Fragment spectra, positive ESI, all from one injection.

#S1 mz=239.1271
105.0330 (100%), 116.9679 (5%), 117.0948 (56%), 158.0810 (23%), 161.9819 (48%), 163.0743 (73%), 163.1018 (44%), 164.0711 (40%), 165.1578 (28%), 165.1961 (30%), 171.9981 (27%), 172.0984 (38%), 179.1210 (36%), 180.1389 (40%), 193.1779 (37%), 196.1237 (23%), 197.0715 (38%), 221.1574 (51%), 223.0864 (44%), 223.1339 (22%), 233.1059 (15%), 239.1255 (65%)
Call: Tentative composition C13H19O4+. A better scan would help confirm this. Some main peaks are unassigned, so the spectrum may be mixed. RT = 5.3 min

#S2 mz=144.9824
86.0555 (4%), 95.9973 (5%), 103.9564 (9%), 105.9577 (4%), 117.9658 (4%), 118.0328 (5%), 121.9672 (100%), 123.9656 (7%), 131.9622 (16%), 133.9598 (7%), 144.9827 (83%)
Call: Reads as inorganic or metal-containing ion. Estimated probability 0.80. RT = 5.4 min

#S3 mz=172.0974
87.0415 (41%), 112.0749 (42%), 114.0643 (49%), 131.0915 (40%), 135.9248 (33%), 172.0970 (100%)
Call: Tentative composition C8H14NO3+. A better scan would help confirm this. RT = 5.4 min

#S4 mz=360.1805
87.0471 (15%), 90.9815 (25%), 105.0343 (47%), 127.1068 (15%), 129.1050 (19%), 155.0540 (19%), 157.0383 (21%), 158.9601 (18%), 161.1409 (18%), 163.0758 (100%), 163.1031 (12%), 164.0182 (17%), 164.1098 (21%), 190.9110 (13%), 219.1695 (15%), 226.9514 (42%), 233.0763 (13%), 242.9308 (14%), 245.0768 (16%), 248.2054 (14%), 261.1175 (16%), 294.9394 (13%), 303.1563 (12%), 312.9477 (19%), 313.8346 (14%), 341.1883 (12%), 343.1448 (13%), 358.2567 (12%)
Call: Tentative composition C20H26NO5+. Some main peaks are unassigned, so the spectrum may be mixed. RT = 5.4 min

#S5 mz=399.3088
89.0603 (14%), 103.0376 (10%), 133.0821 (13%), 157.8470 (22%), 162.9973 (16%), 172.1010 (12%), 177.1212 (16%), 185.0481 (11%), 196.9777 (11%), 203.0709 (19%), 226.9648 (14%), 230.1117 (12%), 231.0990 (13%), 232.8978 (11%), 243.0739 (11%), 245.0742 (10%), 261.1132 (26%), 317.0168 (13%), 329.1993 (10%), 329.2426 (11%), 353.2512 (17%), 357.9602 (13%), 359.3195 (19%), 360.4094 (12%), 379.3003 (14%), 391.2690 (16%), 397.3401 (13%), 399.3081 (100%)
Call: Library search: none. No confident formula. Neutral losses: HF to 379.3003. Small ions: 103.0376 C4H7O3+, 89.0603 C4H9O2+. RT = 5.5 min

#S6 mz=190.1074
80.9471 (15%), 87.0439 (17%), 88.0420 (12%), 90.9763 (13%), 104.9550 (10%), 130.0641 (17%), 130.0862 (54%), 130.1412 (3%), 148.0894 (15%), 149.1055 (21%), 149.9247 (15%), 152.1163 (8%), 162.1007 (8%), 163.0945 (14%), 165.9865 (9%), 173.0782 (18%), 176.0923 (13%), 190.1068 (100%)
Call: Tentative composition C8H16NO4+. RT = 5.6 min

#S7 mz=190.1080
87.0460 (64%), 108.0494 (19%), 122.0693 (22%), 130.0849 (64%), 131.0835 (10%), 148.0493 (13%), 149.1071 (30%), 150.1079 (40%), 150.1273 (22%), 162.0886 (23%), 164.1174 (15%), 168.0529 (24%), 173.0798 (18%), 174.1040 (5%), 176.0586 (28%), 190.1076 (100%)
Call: Tentative composition C8H16NO4+. RT = 5.6 min

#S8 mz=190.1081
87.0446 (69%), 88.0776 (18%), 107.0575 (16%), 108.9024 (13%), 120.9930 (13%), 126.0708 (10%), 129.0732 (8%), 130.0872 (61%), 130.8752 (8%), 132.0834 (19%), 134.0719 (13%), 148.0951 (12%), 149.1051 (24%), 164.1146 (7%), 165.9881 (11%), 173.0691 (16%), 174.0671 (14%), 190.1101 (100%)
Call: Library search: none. Ranked ion formulas (unconfirmed): C8H16NO4+ (score 0.29, explains 40%). Neutral losses: C2H4O2 to 130.0872. Small ions: 87.0446 C4H7O2+. RT = 5.6 min

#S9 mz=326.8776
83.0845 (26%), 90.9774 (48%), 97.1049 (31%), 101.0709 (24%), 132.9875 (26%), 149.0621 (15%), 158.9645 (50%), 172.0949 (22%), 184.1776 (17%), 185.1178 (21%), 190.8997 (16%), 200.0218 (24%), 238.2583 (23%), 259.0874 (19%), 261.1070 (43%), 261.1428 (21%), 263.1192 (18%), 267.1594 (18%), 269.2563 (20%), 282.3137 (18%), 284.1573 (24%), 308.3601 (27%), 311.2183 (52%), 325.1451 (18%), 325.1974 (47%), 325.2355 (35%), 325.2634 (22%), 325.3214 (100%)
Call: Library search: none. No confident formula. Small ions: 101.0709 C4H9N2O+, 83.0845 C6H11+. RT = 5.7 min

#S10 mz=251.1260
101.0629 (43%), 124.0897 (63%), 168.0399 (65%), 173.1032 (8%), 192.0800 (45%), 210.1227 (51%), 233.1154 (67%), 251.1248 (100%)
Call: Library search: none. No confident formula. Neutral losses: H2O to 233.1154. RT = 5.7 min

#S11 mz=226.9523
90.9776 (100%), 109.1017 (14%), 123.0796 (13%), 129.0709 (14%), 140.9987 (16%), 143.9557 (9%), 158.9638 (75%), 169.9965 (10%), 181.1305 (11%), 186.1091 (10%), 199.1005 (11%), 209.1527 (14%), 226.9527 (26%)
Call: Reads as inorganic or metal-containing ion. Estimated probability 0.80. RT = 5.8 min

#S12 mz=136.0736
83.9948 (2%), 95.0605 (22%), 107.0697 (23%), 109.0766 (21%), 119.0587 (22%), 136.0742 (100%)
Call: Tentative composition C6H11NNaO+. This ion alone may not settle the call. RT = 5.8 min

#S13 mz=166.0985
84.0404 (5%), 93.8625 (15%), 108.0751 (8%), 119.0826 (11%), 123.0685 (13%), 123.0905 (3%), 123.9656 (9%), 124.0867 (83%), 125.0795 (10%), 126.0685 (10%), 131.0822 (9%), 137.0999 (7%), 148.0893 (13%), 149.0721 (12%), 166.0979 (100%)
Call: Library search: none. Ranked ion formulas (unconfirmed): C8H12N3O+ (score 0.52, explains 33%). Top candidate: [M+H]+ of C8H11N3O. Assuming C8H12N3O+: fragment formulas: 149.0721 C8H9N2O+, 124.0867 C6H10N3+, 123.0905 C7H11N2+. Neutral losses: NH3 to 149.0721, C2H2O to 124.0867. RT = 5.9 min

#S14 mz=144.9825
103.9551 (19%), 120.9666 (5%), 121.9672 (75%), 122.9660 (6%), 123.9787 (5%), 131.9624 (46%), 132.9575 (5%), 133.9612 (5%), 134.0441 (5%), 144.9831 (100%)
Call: Reads as iron adduct ion (FeC3H7NO2+). Estimated probability 0.95. RT = 5.9 min

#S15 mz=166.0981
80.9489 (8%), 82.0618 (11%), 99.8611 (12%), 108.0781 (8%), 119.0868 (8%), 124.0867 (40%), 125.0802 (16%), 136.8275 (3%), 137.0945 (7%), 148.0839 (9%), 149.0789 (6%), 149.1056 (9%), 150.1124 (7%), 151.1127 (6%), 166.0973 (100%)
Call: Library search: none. No confident formula. Neutral losses: C2H2O to 124.0867. RT = 5.9 min

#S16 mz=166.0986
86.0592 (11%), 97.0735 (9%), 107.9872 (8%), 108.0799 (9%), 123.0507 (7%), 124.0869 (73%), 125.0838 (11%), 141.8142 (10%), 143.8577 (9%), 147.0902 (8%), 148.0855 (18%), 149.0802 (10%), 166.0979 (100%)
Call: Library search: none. Ranked ion formulas (unconfirmed): C8H12N3O+ (score 0.59, explains 42%). Top candidate: [M+H]+ of C8H11N3O. Assuming C8H12N3O+: peaks explained: 124.0869 C6H10N3+, 108.0799 C7H10N+, 86.0592 C4H8NO+. Neutral losses: C2H2O to 124.0869. RT = 5.9 min

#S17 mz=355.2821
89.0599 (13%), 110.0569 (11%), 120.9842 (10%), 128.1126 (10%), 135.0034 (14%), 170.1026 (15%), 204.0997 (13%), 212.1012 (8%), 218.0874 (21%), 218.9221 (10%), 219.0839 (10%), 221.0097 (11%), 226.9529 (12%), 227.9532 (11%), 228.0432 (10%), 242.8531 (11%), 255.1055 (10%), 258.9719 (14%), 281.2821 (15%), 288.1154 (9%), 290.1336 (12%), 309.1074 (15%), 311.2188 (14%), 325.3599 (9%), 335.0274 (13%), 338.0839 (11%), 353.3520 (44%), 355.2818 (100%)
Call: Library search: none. No confident formula. Neutral losses: C2H2O3 to 281.2821. Small ions: 170.1026 C6H12N5O+, 89.0599 C4H9O2+. RT = 5.9 min

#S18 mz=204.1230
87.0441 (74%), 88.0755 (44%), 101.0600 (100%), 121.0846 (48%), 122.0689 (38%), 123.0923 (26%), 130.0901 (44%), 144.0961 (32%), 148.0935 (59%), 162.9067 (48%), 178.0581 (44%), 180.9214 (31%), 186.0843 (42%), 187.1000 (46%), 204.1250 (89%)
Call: Tentative composition C9H18NO4+. RT = 6.0 min

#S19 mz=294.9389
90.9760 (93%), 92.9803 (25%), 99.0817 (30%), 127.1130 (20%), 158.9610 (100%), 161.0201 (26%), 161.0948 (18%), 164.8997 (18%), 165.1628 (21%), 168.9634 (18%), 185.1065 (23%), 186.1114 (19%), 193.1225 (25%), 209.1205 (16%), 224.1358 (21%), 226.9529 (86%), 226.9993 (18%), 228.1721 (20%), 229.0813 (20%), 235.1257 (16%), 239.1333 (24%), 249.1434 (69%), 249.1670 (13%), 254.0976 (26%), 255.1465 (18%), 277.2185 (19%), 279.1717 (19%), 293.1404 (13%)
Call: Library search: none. No confident formula. RT = 6.0 min

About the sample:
Source: Homo sapiens
Instrument: maXis (Bruker Daltonics maXis series)
Preparation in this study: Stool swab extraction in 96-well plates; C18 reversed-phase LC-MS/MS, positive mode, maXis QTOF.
Material: human stool
Dataset: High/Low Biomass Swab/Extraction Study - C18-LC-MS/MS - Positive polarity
Keywords: HighBiomass, LowBiomass
Accession: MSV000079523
